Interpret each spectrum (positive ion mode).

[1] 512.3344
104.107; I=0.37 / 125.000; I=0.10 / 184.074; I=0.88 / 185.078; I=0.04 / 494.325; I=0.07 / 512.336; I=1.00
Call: Tentatively the lipid LPC 16:0;O (C24H50NO8P, [M+H]+). RT 5.2 min.
Peaks: 104.107 = C5H14NO+ | 125.000 = C2H6O4P+ | 184.074 = C5H15NO4P+ | 494.325 = C24H49NO7P+ | 512.336 = C24H51NO8P+ precursor

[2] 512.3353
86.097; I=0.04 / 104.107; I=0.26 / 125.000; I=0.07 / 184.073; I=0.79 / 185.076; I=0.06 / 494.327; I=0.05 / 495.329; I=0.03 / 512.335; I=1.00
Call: Tentatively the lipid LPC 16:0;O (C24H50NO8P, [M+H]+). RT 5.2 min.
Peaks: 86.097 = C5H12N+ | 104.107 = C5H14NO+ | 125.000 = C2H6O4P+ | 184.073 = C5H15NO4P+ | 512.335 = C24H51NO8P+ precursor

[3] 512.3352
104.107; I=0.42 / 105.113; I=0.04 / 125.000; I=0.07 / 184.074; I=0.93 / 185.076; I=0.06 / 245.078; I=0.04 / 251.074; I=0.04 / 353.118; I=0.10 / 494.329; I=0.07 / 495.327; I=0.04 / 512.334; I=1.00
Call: Tentatively the lipid LPC 16:0;O (C24H50NO8P, [M+H]+). RT 5.3 min.
Peaks: 104.107 = C5H14NO+ | 125.000 = C2H6O4P+ | 184.074 = C5H15NO4P+ | 245.078 = C7H18O7P+ | 512.334 = C24H51NO8P+ precursor

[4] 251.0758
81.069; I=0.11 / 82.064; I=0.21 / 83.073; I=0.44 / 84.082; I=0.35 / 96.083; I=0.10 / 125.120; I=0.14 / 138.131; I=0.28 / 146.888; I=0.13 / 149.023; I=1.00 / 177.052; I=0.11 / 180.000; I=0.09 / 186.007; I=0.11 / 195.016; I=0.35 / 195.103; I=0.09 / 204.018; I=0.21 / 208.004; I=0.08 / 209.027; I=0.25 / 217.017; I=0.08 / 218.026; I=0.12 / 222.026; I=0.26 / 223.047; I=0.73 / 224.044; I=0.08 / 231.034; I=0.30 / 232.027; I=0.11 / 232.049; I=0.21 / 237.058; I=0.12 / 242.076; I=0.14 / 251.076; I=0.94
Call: No annotation. RT 5.3 min.

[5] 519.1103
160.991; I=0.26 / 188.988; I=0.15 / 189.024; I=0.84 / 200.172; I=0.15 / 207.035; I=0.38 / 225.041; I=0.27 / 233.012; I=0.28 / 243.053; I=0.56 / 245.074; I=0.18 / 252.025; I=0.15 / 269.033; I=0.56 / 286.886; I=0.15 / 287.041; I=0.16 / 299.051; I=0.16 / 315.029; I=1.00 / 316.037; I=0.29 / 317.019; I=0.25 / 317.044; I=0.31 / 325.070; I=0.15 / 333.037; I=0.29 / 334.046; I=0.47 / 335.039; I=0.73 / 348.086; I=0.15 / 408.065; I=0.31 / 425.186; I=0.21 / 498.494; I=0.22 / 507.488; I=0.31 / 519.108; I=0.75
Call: Candidate ion formulas, none certain: C20H27N2O10S2+ (score 0.17, explains 88%). RT 5.3 min.

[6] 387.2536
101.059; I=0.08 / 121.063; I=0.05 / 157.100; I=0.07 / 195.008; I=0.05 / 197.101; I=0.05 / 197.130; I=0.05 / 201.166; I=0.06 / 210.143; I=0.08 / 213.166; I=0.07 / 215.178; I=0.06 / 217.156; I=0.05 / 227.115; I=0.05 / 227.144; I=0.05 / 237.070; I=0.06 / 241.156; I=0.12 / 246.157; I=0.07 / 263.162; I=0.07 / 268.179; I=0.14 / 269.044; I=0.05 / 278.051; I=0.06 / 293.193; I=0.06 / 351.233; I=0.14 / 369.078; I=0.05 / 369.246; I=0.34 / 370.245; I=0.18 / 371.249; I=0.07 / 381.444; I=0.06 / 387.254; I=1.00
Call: Best ion formula, uncertain: C24H35O4+. RT 5.3 min.

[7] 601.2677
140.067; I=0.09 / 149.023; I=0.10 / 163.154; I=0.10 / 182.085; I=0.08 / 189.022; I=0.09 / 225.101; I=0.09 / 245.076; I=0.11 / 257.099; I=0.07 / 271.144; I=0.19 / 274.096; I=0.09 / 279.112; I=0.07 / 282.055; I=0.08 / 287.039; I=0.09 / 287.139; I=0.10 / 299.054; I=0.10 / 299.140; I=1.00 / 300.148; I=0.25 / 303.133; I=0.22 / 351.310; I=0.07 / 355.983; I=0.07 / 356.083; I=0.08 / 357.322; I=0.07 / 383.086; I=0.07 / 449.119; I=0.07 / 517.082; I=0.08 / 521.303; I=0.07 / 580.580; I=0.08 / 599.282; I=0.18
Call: Best ion formula, uncertain: C33H37N4O7+. This scan alone may not settle the call. RT 5.3 min.
Peaks: 149.023 = C8H5O3+ | 225.101 = C14H13N2O+ | 245.076 = C9H13N2O6+ | 271.144 = C16H19N2O2+ | 279.112 = C17H15N2O2+ | 287.139 = C16H19N2O3+ | 299.054 = C16H11O6+ | 299.140 = C17H19N2O3+ | 300.148 = C17H20N2O3+• | 303.133 = C16H19N2O4+ | 383.086 = C19H15N2O7+

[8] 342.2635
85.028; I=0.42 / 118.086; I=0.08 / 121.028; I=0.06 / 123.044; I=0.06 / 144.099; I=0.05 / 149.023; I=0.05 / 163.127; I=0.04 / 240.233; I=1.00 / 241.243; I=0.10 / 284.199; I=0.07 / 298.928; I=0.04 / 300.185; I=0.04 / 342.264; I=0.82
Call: Best ion formula, uncertain: C19H36NO4+. Likely class: Fatty Acyls. RT 5.3 min.
Peaks: 85.028 = C4H5O2+ | 118.086 = C5H12NO2+ | 121.028 = C7H5O2+ | 123.044 = C7H7O2+ | 240.233 = C15H30NO+

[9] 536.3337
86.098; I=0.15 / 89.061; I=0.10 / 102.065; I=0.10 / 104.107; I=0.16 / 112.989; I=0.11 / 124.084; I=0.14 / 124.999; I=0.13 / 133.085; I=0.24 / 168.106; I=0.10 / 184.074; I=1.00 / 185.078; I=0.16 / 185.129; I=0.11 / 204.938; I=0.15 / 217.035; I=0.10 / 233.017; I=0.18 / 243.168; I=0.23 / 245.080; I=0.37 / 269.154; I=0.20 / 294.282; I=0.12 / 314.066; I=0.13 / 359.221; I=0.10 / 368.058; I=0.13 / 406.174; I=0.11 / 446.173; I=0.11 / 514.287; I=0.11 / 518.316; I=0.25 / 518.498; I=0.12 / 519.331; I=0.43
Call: Best ion formula, uncertain: C26H51NO8P+. RT 5.4 min.
Peaks: 89.061 = C4H9O2+ | 104.107 = C5H14NO+ | 124.999 = C2H6O4P+ | 133.085 = C6H13O3+ | 184.074 = C5H15NO4P+ | 269.154 = C18H21O2+ | 406.174 = C18H31O8P+•

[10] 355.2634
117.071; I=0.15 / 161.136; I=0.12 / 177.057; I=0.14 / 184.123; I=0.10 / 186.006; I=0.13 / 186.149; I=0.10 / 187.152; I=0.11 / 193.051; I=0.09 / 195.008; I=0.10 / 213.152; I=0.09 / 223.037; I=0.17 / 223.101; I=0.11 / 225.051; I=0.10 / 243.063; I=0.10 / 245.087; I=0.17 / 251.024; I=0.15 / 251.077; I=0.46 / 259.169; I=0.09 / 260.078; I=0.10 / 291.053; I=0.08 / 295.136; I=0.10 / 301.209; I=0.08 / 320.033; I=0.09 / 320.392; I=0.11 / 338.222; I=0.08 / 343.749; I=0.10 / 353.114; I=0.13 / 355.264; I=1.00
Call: Best ion formula, uncertain: C24H35O2+. This scan alone may not settle the call. Some main peaks are unassigned, so the spectrum may be mixed. RT 5.4 min.

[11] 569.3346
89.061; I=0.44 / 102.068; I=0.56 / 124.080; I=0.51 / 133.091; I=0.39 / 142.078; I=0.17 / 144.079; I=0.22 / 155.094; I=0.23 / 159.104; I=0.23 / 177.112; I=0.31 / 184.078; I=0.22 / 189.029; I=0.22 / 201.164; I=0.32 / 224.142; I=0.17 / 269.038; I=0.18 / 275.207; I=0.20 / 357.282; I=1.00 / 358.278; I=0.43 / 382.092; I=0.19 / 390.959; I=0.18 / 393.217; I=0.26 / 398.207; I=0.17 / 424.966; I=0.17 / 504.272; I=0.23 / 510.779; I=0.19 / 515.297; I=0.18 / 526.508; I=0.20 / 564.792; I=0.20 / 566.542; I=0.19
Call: The ion is C30H49O10+. This scan alone may not settle the call. Some main peaks are unassigned, so the spectrum may be mixed. RT 5.5 min.

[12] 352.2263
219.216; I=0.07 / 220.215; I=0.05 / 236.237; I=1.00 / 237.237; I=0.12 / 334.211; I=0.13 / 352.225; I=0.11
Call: Best ion formula, uncertain: C16H35NO5P+. This scan alone may not settle the call. RT 5.5 min.

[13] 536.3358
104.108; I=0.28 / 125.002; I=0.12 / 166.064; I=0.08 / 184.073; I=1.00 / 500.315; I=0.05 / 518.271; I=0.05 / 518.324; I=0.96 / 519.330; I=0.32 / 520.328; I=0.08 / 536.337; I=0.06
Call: C26H51NO8P+; most likely C26H50NO8P as [M+H]+. No structure assigned. RT 5.5 min.
Peaks: 104.108 = C5H14NO+ | 184.073 = C5H15NO4P+ | 500.315 = C26H47NO6P+ | 518.324 = C26H49NO7P+ | 536.337 = C26H51NO8P+ precursor

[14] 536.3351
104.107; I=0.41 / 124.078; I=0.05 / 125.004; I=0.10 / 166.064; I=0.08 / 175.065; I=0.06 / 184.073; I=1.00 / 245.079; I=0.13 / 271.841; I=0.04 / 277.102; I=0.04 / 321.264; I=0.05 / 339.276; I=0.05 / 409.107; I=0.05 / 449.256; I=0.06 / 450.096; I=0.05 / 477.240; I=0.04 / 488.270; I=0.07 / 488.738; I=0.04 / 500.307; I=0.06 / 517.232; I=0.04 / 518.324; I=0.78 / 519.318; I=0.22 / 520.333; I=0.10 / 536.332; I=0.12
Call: C26H51NO8P+; most likely C26H50NO8P as [M+H]+. No structure assigned. RT 5.6 min.
Peaks: 104.107 = C5H14NO+ | 184.073 = C5H15NO4P+ | 245.079 = C7H18O7P+ | 321.264 = C17H37O5+ | 518.324 = C26H49NO7P+ | 536.332 = C26H51NO8P+ precursor

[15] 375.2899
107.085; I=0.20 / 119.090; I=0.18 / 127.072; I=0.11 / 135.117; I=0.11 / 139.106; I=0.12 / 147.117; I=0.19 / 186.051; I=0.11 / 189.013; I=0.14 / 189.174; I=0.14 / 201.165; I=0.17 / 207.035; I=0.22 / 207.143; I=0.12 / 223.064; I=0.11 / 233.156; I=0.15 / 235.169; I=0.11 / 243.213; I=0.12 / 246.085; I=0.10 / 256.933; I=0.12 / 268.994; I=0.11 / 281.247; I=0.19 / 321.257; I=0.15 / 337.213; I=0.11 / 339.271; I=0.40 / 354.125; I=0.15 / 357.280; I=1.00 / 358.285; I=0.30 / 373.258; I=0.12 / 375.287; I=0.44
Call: The ion is C24H39O3+. RT 5.6 min.

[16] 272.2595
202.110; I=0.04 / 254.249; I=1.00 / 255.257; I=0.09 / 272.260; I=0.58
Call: The ion is C16H34NO2+. This scan alone may not settle the call. RT 5.6 min.

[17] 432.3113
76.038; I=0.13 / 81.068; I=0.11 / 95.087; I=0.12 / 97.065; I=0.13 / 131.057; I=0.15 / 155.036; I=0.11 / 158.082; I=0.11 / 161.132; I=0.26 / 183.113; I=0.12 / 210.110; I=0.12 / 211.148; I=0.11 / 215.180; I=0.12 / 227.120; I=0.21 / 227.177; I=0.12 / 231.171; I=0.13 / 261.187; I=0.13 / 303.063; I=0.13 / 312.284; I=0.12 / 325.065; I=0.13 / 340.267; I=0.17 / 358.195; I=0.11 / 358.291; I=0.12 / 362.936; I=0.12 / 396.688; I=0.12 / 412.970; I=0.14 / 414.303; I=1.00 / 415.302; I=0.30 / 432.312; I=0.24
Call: Best ion formula, uncertain: C26H42NO4+. RT 5.6 min.

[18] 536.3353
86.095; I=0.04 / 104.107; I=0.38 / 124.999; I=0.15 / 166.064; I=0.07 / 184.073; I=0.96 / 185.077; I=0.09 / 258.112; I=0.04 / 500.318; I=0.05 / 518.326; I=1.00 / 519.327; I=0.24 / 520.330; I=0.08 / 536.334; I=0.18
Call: C26H51NO8P+; most likely C26H50NO8P as [M+H]+. No structure assigned. RT 5.6 min.
Peaks: 104.107 = C5H14NO+ | 166.064 = C5H13NO3P+ | 184.073 = C5H15NO4P+ | 518.326 = C26H49NO7P+ | 536.334 = C26H51NO8P+ precursor

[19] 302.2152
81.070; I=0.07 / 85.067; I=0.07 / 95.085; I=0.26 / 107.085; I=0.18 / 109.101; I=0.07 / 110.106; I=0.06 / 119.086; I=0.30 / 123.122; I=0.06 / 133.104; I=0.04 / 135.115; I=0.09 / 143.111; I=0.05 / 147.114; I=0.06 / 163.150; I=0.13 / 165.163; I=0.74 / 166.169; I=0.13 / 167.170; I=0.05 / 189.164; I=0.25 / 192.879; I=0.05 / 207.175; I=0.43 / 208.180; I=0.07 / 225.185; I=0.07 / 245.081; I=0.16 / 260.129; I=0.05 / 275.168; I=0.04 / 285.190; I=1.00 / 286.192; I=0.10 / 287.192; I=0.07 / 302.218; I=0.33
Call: Best ion formula, uncertain: C16H32NO2S+. This scan alone may not settle the call. RT 5.6 min.
Peaks: 81.070 = C6H9+ | 95.085 = C7H11+ | 107.085 = C8H11+ | 109.101 = C8H13+ | 119.086 = C9H11+ | 133.104 = C7H17S+ | 189.164 = C14H21+ | 207.175 = C14H23O+ | 225.185 = C14H25O2+ | 285.190 = C16H29O2S+ | 302.218 = C16H32NO2S+ precursor

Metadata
Organism: Homo sapiens
Acquired on: maXis 4G
Preparation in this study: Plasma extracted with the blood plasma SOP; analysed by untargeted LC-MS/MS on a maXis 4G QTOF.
Clinical group: liver cirrhosis
Material: blood plasma
Project: Nobel twin study blood plasma
